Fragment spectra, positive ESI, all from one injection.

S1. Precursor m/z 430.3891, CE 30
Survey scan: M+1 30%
[57.0707,13%] C4H9+
[60.0816,13%] C3H10N+
[69.0705,9%] C5H9+
[81.0704,10%] C6H9+
[83.0860,3%]
[85.0289,69%] C4H5O2+
[86.0323,8%]
[89.0602,14%]
[91.0577,6%]
[95.0858,11%] C7H11+
[98.0968,7%] C6H12N+
[102.0917,11%] C5H12NO+
[105.0703,4%] C8H9+
[109.1014,12%] C8H13+
[123.1169,16%]
[133.0859,9%]
[156.1381,19%] C9H18NO+
[174.1486,100%] C9H20NO2+
[175.1517,10%]
[202.1069,11%]
[283.2628,3%]
[297.2784,40%] C19H37O2+
[298.2817,11%]
[311.2945,6%] C20H39O2+
[315.1586,5%]
[340.3202,8%]
[428.3733,11%]
[430.3887,18%] precursor
Identity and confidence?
Ion formula probably C25H52NO4+. RT 647 s.

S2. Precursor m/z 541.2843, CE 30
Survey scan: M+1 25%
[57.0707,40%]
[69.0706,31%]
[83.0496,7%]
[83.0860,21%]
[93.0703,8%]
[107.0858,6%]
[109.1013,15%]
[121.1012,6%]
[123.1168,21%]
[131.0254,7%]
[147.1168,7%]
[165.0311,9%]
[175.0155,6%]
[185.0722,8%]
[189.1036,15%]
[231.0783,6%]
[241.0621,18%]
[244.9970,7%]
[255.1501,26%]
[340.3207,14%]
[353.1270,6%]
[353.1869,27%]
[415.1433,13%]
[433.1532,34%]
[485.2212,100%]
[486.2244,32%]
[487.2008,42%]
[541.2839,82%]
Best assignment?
Small ions: 147.1168 C11H15+, 121.1012 C9H13+, 109.1013 C8H13+, 107.0858 C8H11+, 93.0703 C7H9+, 83.0860 C6H11+, 83.0496 C5H7O+, 69.0706 C5H9+. RT 648 s.

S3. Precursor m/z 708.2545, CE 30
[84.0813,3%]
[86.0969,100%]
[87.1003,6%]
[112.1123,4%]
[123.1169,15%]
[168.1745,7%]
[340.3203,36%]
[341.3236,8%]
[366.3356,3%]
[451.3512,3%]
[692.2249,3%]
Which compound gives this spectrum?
Small ions: 168.1745 C11H22N+, 86.0969 C5H12N+. The spectrum may be mixed. RT 648 s.

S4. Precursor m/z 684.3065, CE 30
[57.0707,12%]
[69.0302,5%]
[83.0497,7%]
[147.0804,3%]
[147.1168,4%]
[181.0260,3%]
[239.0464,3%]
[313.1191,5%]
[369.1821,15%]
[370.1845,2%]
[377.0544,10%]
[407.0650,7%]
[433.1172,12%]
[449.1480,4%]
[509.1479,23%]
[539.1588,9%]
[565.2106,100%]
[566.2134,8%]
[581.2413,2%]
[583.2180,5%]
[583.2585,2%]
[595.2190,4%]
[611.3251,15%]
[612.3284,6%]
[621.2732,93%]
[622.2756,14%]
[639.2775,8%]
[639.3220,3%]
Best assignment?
Small ions: 83.0497 C5H7O+. Ranked ion formulas (unconfirmed): C37H45F3N3O4S+ (score 0.18, explains 88%). The spectrum may be mixed. RT 649 s.

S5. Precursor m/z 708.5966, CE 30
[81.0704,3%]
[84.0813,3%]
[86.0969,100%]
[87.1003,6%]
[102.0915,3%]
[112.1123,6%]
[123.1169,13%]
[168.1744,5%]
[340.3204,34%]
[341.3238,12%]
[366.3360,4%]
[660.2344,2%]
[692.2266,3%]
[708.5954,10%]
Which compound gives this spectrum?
Small ions: 112.1123 C7H14N+, 86.0969 C5H12N+. Ranked ion formulas (unconfirmed): C39H82NO9+ (score 0.20, explains 74%). The spectrum may be mixed. RT 650 s.

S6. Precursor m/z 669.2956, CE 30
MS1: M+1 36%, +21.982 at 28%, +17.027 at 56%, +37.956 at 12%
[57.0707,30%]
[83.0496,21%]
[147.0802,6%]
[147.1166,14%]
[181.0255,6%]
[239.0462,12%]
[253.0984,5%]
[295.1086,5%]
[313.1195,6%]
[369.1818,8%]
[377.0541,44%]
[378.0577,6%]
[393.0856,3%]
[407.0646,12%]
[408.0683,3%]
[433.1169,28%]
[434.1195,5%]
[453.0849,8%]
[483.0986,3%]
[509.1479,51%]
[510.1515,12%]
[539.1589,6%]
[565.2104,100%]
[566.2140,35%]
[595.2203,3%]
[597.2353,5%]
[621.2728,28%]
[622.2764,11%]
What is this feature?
Small ions: 147.1166 C11H15+, 83.0496 C5H7O+. RT 651 s.

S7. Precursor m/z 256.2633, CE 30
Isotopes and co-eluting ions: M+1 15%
[55.0551,4%] C4H7+
[57.0707,20%] C4H9+
[69.0706,14%] C5H9+
[71.0862,13%] C5H11+
[81.0704,9%] C6H9+
[83.0860,17%] C6H11+
[85.1017,8%] C6H13+
[88.0761,6%] C4H10NO+
[93.0703,4%] C7H9+
[95.0859,9%] C7H11+
[97.0651,6%] C6H9O+
[97.1015,12%] C7H13+
[102.0916,4%] C5H12NO+
[107.0858,6%] C8H11+
[109.1013,6%] C8H13+
[111.0806,6%] C7H11O+
[111.1170,5%] C8H15+
[121.1013,9%] C9H13+
[123.1168,4%]
[125.0961,5%] C8H13O+
[135.1167,10%] C10H15+
[139.1115,5%] C9H15O+
[149.1323,8%]
[153.1273,4%]
[163.1479,5%]
[195.1377,5%]
[219.2104,6%]
[256.2630,100%] precursor
Best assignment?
C16H34NO+; most likely C16H33NO as [M+H]+. No structure assigned. RT 651 s.
Structure candidates for C16H33NO [M+H]+, most likely first: Palmitamide, CCCCCCCCCCCCCCCC(N)=O: 23%; other: 77%

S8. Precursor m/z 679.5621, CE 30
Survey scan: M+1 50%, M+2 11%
[57.0708,2%]
[58.0660,27%] C3H8N+
[84.0813,8%] C5H10N+
[102.0916,7%] C5H12NO+
[105.0702,3%]
[123.1168,15%]
[140.1433,22%] C9H18N+
[166.1588,2%]
[184.0731,8%]
[258.1698,7%] C13H24NO4+
[283.2621,9%]
[340.3203,100%] C21H42NO2+
[341.3239,24%]
[366.3361,6%] C23H44NO2+
[380.2792,5%] C22H38NO4+
[423.3209,8%]
[523.1635,7%]
[579.2253,10%]
[646.2376,42%]
[647.2424,11%]
[648.2416,2%]
[679.5601,15%] precursor
Which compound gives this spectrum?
Ion formula probably C40H75N2O6+. RT 651 s.

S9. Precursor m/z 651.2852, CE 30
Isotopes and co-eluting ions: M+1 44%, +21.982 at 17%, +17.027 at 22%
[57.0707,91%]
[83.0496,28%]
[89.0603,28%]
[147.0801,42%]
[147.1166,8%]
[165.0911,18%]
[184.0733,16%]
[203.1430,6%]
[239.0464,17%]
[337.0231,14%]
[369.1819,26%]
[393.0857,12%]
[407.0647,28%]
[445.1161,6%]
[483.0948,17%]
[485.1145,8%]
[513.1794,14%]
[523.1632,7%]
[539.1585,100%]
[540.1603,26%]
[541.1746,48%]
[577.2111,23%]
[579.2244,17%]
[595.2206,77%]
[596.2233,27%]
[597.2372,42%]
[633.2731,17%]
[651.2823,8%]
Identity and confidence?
Small ions: 147.1166 C11H15+, 89.0603 C4H9O2+, 83.0496 C5H7O+. RT 652 s.

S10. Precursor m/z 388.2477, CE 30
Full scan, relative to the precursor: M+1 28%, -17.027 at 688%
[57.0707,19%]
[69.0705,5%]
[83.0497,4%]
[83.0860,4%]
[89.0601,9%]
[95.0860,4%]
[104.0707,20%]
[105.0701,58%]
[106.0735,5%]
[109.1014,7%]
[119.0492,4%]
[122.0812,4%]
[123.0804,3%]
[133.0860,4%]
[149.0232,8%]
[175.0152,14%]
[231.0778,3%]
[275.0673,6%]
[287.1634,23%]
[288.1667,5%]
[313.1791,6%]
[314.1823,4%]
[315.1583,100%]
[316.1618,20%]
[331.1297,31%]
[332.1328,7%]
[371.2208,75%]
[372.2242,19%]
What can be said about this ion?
Ion formula probably C23H34NO4+. RT 653 s.

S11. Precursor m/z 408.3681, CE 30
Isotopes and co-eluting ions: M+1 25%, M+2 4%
[57.0707,25%] C4H9+
[69.0705,10%] C5H9+
[71.0862,20%] C5H11+
[73.0654,5%] C4H9O+
[81.0705,5%] C6H9+
[83.0860,9%] C6H11+
[85.1016,23%] C6H13+
[89.0602,100%]
[90.0636,5%]
[95.0859,11%] C7H11+
[97.1015,6%] C7H13+
[99.1169,3%]
[107.0704,12%] C4H11O3+
[109.1013,14%] C8H13+
[121.1012,5%] C9H13+
[123.0807,3%]
[123.1168,10%]
[133.0858,50%]
[135.1167,5%] C10H15+
[151.0963,7%] C6H15O4+
[151.1479,3%]
[163.1479,3%]
[177.1120,13%]
[195.1224,30%] C8H19O5+
[315.1584,6%]
[316.1616,8%]
[335.2786,17%] C18H39O5+
[372.2243,9%]
Annotation?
C22H50NO5+; most likely C22H46O5 as [M+NH4]+. No structure assigned. RT 654 s.
Structure candidates for C22H46O5 [M+NH4]+, most likely first: 2-[2-[2-(2-tetradecoxyethoxy)ethoxy]ethoxy]ethanol, CCCCCCCCCCCCCCOCCOCCOCCOCCO: 44%; other: 56%

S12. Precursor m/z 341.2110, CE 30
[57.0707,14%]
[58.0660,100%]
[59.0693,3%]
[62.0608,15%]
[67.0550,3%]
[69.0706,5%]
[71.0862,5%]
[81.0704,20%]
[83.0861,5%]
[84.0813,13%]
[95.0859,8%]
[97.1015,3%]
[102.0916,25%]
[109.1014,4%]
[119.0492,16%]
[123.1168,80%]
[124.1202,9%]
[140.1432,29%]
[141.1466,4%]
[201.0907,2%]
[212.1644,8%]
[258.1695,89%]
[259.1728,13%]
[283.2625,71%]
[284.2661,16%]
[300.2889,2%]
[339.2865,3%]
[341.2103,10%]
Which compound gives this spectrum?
Small ions: 140.1432 C9H18N+, 102.0916 C5H12NO+, 95.0859 C7H11+, 84.0813 C5H10N+, 83.0861 C6H11+, 81.0704 C6H9+, 71.0862 C5H11+, 69.0706 C5H9+. The spectrum may be mixed. RT 655 s.

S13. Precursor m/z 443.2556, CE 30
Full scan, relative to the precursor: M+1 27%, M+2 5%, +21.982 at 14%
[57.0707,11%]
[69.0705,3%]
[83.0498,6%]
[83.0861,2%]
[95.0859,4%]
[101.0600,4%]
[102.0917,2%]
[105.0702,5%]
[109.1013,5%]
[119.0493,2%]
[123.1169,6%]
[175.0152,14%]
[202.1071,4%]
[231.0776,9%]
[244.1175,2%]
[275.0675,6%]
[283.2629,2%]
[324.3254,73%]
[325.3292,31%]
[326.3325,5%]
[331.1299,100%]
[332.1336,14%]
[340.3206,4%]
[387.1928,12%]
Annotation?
Small ions: 109.1013 C8H13+, 83.0498 C5H7O+. RT 656 s.

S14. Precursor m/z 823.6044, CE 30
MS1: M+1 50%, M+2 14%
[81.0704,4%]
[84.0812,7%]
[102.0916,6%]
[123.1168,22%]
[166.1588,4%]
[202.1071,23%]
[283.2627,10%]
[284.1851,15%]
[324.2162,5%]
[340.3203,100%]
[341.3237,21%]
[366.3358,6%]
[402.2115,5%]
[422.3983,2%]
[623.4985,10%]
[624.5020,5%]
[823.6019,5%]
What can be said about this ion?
Small ions: 102.0916 C5H12NO+, 84.0812 C5H10N+. RT 656 s.

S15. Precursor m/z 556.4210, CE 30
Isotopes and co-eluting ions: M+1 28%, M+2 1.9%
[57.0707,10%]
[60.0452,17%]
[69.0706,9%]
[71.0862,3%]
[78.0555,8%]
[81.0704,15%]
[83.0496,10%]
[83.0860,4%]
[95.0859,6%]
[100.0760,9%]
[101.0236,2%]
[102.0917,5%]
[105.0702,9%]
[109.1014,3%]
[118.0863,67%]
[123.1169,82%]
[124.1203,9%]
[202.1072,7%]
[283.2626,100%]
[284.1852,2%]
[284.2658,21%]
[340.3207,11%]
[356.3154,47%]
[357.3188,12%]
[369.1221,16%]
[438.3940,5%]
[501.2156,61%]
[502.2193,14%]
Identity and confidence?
Ranked ion formulas (unconfirmed): C31H58NO7+ (score 0.80, explains 63%). Under C31H58NO7+: main product ions: 438.3940 C27H52NO3+, 356.3154 C21H42NO3+, 340.3207 C21H42NO2+, 283.2626 C18H35O2+, 202.1072 C9H16NO4+, 118.0863 C5H12NO2+, 105.0702 C8H9+, 102.0917 C5H12NO+, 100.0760 C5H10NO+, 95.0859 C7H11+, 83.0860 C6H11+, 83.0496 C5H7O+, 81.0704 C6H9+, 78.0555 C2H8NO2+, 69.0706 C5H9+, 60.0452 C2H6NO+, 57.0707 C4H9+. RT 657 s.

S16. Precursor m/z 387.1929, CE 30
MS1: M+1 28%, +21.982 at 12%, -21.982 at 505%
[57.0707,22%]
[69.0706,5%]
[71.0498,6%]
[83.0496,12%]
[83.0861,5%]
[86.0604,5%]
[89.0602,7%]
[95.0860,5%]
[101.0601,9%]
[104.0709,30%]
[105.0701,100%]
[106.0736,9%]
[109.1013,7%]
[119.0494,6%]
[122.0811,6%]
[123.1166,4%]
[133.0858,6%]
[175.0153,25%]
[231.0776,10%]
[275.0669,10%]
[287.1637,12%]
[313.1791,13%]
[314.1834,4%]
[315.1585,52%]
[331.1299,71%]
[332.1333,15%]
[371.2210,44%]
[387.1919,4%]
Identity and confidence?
Small ions: 133.0858 C6H13O3+, 122.0811 C4H12NO3+, 109.1013 C8H13+, 105.0701 C8H9+, 104.0709 C4H10NO2+, 101.0601 C5H9O2+, 89.0602 C4H9O2+, 83.0496 C5H7O+, 71.0498 C4H7O+. RT 657 s.

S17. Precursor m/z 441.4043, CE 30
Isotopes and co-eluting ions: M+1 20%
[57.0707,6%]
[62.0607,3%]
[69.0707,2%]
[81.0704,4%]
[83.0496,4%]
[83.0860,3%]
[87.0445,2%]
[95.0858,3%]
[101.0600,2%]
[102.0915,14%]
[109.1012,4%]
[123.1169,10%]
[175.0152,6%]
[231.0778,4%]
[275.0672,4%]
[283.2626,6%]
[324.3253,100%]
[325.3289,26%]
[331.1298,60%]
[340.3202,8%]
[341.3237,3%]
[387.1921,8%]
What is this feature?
Ion formula probably C26H53N2O3+. RT 659 s.

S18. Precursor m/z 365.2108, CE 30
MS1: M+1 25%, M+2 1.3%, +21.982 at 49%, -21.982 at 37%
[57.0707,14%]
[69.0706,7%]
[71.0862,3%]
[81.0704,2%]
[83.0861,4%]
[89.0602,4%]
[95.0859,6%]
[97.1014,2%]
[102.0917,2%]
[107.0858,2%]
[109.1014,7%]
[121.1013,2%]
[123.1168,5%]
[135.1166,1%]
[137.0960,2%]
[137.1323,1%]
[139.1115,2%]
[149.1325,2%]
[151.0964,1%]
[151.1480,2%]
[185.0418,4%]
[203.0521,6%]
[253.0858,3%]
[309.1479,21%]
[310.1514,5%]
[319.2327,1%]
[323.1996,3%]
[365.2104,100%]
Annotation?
Losses from the precursor: C4H8 to 309.1479. Small ions: 151.1480 C11H19+, 149.1325 C11H17+, 137.1323 C10H17+, 137.0960 C9H13O+, 135.1166 C10H15+, 121.1013 C9H13+, 109.1014 C8H13+, 107.0858 C8H11+, 102.0917 C5H12NO+, 97.1014 C7H13+, 95.0859 C7H11+, 89.0602 C4H9O2+, 83.0861 C6H11+, 81.0704 C6H9+, 71.0862 C5H11+, 69.0706 C5H9+. RT 659 s.

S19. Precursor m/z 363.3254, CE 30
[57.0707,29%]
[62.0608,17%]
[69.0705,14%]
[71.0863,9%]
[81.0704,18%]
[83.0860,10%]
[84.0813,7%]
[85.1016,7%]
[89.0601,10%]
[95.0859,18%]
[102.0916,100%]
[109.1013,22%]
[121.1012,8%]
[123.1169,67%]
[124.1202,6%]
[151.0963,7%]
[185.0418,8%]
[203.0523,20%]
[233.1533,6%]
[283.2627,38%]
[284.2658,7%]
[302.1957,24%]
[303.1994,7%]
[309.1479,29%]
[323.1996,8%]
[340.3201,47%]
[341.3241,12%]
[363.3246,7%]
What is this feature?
The ion is C24H43O2+. This ion alone may not settle the call. Some main peaks are unassigned, so the spectrum may be mixed. The spectrum may be mixed. RT 660 s.

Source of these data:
Species: Cricetulus griseus
Acquired on: Thermo Q Exactive Orbitrap
This injection: material: Golgi membrane from CHO cells; extract: acidified chloroform/methanol (1:2); Golgi membrane sample; chromatography: Reversed phase; ACQUITY BEH C8 column (2.1 × 100 mm, 1.7 µm)
Dataset: Analysis of short chain phosphatidylcholine (PC) on the Golgi membrane
Repository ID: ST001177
